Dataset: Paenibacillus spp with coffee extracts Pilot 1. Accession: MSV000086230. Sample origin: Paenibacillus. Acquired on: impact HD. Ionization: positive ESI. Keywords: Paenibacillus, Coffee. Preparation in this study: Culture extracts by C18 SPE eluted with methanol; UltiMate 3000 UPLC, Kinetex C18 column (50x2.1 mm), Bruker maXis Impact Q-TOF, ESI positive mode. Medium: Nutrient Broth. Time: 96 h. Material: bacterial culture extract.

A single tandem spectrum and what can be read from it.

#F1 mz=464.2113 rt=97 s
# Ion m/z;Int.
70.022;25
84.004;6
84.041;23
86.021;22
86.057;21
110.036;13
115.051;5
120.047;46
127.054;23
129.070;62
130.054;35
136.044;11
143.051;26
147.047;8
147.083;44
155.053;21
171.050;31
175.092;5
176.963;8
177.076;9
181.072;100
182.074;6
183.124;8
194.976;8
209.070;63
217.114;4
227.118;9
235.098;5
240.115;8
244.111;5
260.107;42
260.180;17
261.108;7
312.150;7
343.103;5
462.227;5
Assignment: By mass alone: 127.054 C10H7+.
